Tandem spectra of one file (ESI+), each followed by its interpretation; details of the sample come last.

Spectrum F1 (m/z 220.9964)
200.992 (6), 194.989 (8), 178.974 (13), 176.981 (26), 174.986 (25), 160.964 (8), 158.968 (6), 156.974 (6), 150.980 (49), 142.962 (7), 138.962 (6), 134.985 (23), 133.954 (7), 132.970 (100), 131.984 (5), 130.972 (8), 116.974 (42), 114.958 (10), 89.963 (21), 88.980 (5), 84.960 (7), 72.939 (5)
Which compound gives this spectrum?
Likely inorganic or metal-containing ion. Confidence 0.80. Retention 749 s.

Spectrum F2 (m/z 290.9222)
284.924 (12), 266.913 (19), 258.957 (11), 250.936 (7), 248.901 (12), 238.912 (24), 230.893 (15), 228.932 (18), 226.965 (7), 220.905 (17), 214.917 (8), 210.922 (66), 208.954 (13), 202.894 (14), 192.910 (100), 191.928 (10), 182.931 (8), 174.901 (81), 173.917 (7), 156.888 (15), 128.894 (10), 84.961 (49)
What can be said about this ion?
Likely inorganic or metal-containing ion. Confidence 0.80. Retention 749 s.

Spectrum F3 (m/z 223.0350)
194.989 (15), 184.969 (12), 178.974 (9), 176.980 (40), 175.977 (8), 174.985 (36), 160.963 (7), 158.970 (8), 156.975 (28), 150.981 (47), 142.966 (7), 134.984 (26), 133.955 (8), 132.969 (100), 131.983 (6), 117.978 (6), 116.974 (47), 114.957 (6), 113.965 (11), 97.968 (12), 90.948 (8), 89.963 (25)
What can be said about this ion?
Likely inorganic or metal-containing ion. Confidence 0.80. Retention 751 s.

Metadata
Acquired on: impact
Sample: method: C18 RP-UHPLC, positive mode, Bruker Maxis Impact; run type: blank
Study: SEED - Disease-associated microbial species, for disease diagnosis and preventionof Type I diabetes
